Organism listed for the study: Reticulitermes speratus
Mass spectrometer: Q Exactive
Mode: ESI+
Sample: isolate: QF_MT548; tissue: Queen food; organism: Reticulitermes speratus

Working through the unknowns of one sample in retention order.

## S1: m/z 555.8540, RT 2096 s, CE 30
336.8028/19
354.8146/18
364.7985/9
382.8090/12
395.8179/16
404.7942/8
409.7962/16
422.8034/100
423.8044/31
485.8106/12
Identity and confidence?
Likely inorganic or metal-containing ion. Estimated probability 0.80.

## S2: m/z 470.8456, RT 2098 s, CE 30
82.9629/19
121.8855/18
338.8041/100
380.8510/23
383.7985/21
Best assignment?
Likely inorganic or metal-containing ion. Estimated probability 0.65.

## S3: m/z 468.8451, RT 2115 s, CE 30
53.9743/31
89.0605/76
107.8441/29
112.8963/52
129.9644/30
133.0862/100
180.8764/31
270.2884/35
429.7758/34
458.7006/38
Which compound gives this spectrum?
Likely inorganic or metal-containing ion. Estimated probability 0.65.

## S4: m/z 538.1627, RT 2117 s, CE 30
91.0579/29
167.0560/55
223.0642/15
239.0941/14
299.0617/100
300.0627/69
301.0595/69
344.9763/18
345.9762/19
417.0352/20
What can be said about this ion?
Likely siloxane background ion. Estimated probability 0.95. The spectrum may be mixed.

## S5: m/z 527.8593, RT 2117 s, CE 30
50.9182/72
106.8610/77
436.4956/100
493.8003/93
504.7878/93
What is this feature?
Likely inorganic or metal-containing ion. Estimated probability 0.65.

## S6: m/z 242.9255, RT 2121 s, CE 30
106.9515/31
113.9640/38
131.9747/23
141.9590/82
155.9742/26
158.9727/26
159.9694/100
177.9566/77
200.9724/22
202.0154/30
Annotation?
Likely inorganic or metal-containing ion. Estimated probability 0.80.

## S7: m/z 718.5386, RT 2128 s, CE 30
91.5945/60
95.0859/70 <C7H11+>
218.2802/47
475.6061/50
577.5190/100 <C37H69O4+>
647.5018/53 <C36H72O7P+ (loss of C3H5NO)>
Identity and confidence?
Ion formula C39H77NO8P+; adduct and structure open. Estimated probability 0.99.

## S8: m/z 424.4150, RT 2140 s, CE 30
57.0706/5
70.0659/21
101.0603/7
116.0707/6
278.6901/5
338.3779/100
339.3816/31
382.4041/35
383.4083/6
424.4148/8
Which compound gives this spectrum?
Ion formula probably C27H54NO2+.

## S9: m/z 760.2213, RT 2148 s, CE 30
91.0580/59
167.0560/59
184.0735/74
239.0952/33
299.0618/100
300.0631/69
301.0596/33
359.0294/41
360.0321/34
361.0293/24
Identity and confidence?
Likely siloxane background ion. Estimated probability 0.95.

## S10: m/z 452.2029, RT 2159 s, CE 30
57.0347/30
75.0450/56 <C3H7O2+>
82.8668/20
93.0552/100 <C3H9O3+>
112.8965/44
132.0449/44 <C8H6NO+>
168.7937/26
255.2916/26
What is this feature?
Likely formula C21H26N2O8 ([M+NH4]+, ion C21H30N3O8+). A better scan would help confirm this. Estimated probability 0.88.
Structure candidates for C21H26N2O8 [M+NH4]+, most likely first: O=C(Nc1ccc(Cc2ccc(NC(=O)OCC(O)CO)cc2)cc1)OCC(O)CO (in silico) (0.17) | O=C(Nc1ccc(Cc2ccc(NC(=O)OC(CO)CO)cc2)cc1)OC(CO)CO (0.05) | not listed (0.78)

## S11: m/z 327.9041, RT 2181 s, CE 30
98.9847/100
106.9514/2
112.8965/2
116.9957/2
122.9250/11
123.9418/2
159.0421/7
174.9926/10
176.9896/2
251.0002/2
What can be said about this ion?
Likely inorganic or metal-containing ion. Estimated probability 0.80.

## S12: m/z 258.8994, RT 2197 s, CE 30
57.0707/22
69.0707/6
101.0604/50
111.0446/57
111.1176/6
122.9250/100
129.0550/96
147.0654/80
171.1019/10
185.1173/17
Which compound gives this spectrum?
No formula scored well. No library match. The spectrum may be mixed.

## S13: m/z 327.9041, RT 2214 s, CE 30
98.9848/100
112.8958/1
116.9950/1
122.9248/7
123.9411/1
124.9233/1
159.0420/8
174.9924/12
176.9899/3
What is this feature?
Likely inorganic or metal-containing ion. Estimated probability 0.80.

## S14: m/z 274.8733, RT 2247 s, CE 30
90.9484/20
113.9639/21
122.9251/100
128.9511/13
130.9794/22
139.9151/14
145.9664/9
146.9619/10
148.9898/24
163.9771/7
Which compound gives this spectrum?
Likely inorganic or metal-containing ion. Estimated probability 0.80.

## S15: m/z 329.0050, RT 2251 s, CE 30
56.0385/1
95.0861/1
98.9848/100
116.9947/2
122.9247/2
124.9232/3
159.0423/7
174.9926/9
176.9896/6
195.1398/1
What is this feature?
Tentative formulas, best first: C7H11ClN4O7P+ (score 0.10, explains 61%). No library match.

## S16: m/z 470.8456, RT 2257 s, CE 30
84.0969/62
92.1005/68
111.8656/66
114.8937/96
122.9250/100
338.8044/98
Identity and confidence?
Likely inorganic or metal-containing ion. Estimated probability 0.65.

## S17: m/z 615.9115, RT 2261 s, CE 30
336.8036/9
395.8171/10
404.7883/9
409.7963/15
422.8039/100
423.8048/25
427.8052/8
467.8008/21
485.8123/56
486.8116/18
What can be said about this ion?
Likely inorganic or metal-containing ion. Estimated probability 0.80.

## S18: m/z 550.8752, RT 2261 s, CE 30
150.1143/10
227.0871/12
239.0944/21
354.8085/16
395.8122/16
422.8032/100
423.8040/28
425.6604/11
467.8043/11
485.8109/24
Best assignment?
Likely inorganic or metal-containing ion. Estimated probability 0.65.

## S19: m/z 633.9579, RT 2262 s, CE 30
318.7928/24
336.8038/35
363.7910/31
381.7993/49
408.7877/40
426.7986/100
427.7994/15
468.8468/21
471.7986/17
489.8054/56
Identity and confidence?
Likely inorganic or metal-containing ion. Estimated probability 0.80.

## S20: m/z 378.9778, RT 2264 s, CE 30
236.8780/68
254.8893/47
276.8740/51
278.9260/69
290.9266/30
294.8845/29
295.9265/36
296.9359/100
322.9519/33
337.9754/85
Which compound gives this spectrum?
Likely inorganic or metal-containing ion. Estimated probability 0.80. The spectrum may be mixed.

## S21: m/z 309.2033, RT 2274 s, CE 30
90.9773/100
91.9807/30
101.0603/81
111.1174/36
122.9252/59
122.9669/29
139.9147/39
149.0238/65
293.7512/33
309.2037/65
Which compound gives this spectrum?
Ion formula probably C16H30NaO4+. Another ion of the same compound would help confirm this. Some main peaks are unassigned, so the spectrum may be mixed.

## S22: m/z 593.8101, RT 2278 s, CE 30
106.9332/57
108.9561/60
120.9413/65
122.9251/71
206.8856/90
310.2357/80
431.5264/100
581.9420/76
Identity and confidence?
Likely inorganic or metal-containing ion. Estimated probability 0.65.

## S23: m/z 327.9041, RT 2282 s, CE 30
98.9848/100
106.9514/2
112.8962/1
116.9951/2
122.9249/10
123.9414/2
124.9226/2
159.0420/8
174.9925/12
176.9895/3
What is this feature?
Likely inorganic or metal-containing ion. Estimated probability 0.80.

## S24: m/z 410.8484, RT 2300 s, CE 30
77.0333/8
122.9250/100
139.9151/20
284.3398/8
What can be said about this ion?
Likely inorganic or metal-containing ion. Estimated probability 0.65.

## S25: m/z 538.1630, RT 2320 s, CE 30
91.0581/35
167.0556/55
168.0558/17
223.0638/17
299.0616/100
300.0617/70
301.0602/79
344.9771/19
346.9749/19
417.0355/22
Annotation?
No formula scored well. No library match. The spectrum may be mixed.

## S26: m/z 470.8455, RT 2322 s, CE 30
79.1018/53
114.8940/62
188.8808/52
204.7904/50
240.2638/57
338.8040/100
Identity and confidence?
Likely inorganic or metal-containing ion. Estimated probability 0.65.

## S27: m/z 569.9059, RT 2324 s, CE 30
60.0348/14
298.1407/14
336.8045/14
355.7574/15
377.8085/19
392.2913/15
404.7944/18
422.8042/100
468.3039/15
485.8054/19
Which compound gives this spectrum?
Likely inorganic or metal-containing ion. Estimated probability 0.65.

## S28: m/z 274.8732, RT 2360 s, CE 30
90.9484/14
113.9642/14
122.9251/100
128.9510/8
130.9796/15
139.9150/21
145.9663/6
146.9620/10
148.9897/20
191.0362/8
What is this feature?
Likely inorganic or metal-containing ion. Estimated probability 0.80.

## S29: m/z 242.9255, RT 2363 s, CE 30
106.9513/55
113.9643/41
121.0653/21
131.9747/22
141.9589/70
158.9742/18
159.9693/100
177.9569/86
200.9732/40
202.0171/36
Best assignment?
Likely inorganic or metal-containing ion. Estimated probability 0.80.

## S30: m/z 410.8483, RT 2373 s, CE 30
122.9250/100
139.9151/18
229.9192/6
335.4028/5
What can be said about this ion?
Likely inorganic or metal-containing ion. Estimated probability 0.65.
